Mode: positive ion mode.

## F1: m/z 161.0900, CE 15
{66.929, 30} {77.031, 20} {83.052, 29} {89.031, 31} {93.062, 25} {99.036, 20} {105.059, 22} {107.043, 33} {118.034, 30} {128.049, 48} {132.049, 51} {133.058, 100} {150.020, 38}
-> Tentative composition C6H13N2O3+. A better scan would help confirm this. Much of the strong signal is not assigned to this ion. Retention time: 11.7 min.

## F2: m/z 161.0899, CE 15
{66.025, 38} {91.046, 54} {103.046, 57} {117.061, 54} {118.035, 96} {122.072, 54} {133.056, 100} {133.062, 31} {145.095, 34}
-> Tentative composition C6H13N2O3+. A better scan would help confirm this. Much of the strong signal is not assigned to this ion. Retention time: 11.7 min.

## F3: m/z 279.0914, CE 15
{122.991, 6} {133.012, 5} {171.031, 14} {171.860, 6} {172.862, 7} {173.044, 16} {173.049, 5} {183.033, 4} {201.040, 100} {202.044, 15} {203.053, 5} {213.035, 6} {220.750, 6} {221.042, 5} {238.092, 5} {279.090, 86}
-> [M+H]+ of C18H15OP, probably Triphenylphosphine oxide, O=P(c1ccccc1)(c1ccccc1)c1ccccc1. Much of the strong signal is not assigned to this ion. Retention time: 11.7 min.

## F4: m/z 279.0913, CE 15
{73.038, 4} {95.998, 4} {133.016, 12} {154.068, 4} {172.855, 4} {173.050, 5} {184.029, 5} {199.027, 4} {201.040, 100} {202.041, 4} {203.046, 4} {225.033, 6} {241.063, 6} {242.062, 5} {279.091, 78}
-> Tentative composition C18H16OP+. Much of the strong signal is not assigned to this ion. Retention time: 11.7 min.

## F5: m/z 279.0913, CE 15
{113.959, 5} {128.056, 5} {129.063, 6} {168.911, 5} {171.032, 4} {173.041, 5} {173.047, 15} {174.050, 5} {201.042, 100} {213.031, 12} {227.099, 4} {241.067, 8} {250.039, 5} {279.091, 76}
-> Tentative composition C18H16OP+. Much of the strong signal is not assigned to this ion. Retention time: 11.6 min.

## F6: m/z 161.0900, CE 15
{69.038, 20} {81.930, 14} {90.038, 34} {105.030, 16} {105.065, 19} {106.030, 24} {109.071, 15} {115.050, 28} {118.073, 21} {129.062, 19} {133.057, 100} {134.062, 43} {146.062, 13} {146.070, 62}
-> Tentative composition C6H13N2O3+. A better scan would help confirm this. Much of the strong signal is not assigned to this ion. Retention time: 11.7 min.

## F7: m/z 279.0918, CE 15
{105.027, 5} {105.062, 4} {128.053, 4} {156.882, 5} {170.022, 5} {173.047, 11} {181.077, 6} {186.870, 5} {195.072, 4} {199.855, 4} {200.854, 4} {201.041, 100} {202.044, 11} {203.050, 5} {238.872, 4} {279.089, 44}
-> Ion formula C18H16OP+; adduct and structure open. Much of the strong signal is not assigned to this ion. Retention time: 11.6 min.

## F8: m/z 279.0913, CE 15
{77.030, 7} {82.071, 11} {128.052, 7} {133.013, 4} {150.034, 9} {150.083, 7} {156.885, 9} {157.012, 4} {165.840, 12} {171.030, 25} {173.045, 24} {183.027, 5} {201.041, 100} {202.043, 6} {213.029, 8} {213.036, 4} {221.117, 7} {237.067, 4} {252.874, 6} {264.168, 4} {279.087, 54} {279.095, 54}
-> Tentative composition C18H16OP+. Much of the strong signal is not assigned to this ion. Retention time: 11.7 min.

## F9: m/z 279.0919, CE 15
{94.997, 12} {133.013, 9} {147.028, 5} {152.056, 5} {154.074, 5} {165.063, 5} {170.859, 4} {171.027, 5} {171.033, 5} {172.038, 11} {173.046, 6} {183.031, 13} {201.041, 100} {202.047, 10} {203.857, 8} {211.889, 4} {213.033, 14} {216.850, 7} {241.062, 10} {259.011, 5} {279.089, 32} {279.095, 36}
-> Ion formula C18H16OP+; adduct and structure open. Much of the strong signal is not assigned to this ion. Retention time: 11.6 min.

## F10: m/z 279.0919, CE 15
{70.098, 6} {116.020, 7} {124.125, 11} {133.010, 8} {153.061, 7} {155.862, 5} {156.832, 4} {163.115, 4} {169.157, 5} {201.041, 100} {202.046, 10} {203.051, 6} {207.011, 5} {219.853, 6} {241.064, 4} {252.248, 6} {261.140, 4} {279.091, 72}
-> Tentative composition C18H16OP+. Much of the strong signal is not assigned to this ion. Retention time: 11.6 min.

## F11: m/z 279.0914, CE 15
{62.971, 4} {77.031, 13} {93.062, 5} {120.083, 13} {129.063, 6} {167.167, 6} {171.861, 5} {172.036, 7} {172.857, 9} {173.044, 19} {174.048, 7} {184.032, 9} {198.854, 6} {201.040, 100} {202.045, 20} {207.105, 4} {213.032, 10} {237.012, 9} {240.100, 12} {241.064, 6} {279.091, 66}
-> Tentative composition C18H16OP+. Much of the strong signal is not assigned to this ion. Retention time: 11.7 min.

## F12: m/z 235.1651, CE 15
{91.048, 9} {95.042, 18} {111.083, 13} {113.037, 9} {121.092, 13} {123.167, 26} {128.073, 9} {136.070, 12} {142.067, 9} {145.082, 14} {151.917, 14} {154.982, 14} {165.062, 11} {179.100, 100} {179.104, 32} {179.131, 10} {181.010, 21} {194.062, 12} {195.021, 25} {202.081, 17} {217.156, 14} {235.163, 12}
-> Mass differences fit H2O to 217.156, C4H8 to 179.104. No formula scored well. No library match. Retention time: 11.7 min.

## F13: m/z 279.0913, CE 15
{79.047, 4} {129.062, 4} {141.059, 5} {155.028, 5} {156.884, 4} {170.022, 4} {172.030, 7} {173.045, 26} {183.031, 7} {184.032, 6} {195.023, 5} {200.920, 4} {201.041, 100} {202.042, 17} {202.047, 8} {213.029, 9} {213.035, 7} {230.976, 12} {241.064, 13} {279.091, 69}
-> Ion formula C18H16OP+; adduct and structure open. Much of the strong signal is not assigned to this ion. Retention time: 11.7 min.

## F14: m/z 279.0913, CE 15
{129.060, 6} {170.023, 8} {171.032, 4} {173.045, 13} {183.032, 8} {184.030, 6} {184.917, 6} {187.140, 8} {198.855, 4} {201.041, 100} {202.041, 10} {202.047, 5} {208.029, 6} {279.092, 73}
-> Ion formula C18H16OP+; adduct and structure open. Much of the strong signal is not assigned to this ion. Retention time: 11.7 min.

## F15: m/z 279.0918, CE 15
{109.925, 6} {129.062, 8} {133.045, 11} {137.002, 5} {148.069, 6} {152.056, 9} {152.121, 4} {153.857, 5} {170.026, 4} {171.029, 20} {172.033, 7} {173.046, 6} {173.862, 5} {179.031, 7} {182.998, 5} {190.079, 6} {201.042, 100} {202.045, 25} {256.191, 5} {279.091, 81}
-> Tentative composition C18H16OP+. Much of the strong signal is not assigned to this ion. Retention time: 11.6 min.

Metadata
MS platform: Waters SYNAPT G2-S
